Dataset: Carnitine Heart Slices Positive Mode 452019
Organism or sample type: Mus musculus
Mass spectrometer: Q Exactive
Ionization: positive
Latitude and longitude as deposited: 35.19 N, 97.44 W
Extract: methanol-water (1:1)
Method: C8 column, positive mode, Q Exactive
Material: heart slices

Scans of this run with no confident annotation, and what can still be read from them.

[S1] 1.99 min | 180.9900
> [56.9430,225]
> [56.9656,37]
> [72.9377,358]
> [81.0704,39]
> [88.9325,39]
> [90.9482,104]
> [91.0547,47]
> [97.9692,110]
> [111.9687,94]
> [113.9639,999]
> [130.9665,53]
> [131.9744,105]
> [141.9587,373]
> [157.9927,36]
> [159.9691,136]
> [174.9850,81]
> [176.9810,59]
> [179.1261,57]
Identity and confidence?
Likely inorganic or metal-containing ion.

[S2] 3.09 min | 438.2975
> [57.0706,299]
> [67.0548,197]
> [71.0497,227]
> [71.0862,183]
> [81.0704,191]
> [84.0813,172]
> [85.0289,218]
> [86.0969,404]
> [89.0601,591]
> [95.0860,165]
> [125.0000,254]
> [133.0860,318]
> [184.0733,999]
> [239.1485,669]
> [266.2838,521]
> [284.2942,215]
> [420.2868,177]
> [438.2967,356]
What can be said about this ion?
Probably LPE O-16:1, C21H44NO6P, as [M+H]+. A better scan would help confirm this.

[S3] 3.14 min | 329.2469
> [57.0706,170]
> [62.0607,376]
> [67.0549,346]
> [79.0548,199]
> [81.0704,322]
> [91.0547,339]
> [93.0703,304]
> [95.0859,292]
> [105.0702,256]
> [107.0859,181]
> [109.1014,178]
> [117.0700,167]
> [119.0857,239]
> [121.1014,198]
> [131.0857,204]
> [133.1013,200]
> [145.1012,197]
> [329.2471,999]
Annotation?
The ion is C22H33O2+.

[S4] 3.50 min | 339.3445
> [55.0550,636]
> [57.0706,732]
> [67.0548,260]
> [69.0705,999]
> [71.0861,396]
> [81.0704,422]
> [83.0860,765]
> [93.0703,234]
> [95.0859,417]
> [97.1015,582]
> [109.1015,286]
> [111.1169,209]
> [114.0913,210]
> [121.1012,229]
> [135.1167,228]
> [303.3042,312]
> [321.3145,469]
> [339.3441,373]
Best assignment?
[M+H]+ of FA 22:1 amide, C22H43NO. The selected precursor is its M+1 isotope peak.

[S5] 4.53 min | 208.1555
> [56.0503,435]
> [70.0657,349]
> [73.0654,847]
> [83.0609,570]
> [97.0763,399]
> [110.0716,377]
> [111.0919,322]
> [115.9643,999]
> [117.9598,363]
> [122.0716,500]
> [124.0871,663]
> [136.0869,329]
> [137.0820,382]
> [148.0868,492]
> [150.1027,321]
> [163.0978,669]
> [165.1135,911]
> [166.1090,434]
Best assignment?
Losses from the precursor: C3H6 to 166.1090, C2H7N to 163.0978. The ion is C10H18N5+. This ion alone may not settle the call.

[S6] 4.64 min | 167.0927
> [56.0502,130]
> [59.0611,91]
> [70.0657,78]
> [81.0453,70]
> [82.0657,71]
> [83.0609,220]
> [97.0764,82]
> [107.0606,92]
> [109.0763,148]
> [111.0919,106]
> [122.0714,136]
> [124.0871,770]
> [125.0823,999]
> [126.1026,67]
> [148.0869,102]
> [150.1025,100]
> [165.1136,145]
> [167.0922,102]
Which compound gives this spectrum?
Losses from the precursor: C2H2O to 125.0823, HNCO to 124.0871, CH3NO to 122.0714. Ion C7H11N4O+, likely [M+H]+ of C7H10N4O; structure open.
Ranked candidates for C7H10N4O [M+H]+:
CC(=O)Nc1nc(C)nc(C)n1 (in silico) 0.09
CC(=O)Nc1nnc(C)c(C)n1 (in silico) 0.05
N-(4-amino-2-methylpyrimidin-5-yl)acetamide, CC(=O)Nc1cnc(C)nc1N 0.04
something else 0.82

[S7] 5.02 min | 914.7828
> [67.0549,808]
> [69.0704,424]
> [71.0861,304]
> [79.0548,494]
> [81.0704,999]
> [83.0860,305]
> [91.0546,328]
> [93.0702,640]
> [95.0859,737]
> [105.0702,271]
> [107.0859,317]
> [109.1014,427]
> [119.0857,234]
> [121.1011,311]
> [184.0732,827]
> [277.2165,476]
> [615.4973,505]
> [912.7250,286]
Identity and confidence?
By mass alone: 95.0859 C7H11+, 81.0704 C6H9+, 67.0549 C5H7+. No confident formula. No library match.

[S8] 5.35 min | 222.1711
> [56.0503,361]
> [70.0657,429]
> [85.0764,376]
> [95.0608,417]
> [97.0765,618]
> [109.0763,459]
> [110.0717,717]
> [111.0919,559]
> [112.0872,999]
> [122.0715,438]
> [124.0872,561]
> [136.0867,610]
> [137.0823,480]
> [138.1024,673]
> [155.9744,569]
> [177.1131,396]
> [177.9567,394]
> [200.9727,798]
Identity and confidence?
Losses from the precursor: C2H7N to 177.1131. Ion formula probably C11H20N5+. This spectrum alone may not be enough to confirm it.

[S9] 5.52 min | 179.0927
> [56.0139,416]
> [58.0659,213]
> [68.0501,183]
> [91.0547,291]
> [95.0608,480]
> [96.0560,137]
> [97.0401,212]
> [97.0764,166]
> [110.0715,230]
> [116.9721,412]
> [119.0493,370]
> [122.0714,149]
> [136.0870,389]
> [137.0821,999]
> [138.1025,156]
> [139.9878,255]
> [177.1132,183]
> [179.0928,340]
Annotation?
Losses from the precursor: C2H2O to 137.0821, HNCO to 136.0870. Ion C8H11N4O+, likely [M+H]+ of C8H10N4O; structure open.

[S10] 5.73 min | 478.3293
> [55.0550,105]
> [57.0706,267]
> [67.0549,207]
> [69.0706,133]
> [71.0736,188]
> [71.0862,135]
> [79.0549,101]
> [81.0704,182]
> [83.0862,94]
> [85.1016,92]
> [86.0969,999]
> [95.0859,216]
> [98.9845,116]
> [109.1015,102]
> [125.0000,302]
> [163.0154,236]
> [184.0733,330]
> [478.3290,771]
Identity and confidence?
Probably LPC 16:0, C24H50NO7P, as [M+H-H2O]+.

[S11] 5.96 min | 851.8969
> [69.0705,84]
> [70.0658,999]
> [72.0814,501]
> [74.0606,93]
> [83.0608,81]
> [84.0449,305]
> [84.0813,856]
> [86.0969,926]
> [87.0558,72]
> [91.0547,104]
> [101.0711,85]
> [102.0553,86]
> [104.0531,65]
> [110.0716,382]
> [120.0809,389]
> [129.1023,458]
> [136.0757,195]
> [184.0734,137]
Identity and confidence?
By mass alone: 86.0969 C5H12N+, 84.0813 C5H10N+, 70.0658 C4H8N+. No confident formula. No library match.

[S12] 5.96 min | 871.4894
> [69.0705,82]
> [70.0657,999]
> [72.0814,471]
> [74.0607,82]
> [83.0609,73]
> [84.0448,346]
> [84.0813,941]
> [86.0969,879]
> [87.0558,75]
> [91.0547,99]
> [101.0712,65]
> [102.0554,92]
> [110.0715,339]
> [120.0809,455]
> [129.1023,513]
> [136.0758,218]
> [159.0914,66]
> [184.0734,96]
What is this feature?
By mass alone: 86.0969 C5H12N+, 84.0813 C5H10N+, 70.0657 C4H8N+. No confident formula. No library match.

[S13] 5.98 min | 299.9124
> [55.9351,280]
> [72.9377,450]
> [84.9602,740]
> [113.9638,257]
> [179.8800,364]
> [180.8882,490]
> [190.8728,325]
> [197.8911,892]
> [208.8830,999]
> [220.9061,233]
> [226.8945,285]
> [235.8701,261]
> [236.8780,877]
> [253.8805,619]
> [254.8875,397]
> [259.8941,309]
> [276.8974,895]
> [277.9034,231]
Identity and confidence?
Likely inorganic or metal-containing ion.

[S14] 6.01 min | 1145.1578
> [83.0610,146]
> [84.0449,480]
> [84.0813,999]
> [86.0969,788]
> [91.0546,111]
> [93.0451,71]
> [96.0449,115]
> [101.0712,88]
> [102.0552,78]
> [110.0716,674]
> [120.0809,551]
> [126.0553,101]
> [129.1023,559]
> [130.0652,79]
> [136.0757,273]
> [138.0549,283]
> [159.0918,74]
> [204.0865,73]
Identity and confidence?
By mass alone: 110.0716 C5H8N3+, 86.0969 C5H12N+, 84.0813 C5H10N+. No confident formula. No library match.

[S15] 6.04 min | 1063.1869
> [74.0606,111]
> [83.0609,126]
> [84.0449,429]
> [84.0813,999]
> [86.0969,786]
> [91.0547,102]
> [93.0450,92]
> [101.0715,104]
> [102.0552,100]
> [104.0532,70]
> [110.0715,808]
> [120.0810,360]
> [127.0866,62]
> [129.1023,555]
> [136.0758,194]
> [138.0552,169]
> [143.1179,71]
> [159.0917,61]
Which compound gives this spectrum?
By mass alone: 110.0715 C5H8N3+, 86.0969 C5H12N+, 84.0813 C5H10N+. No confident formula. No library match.
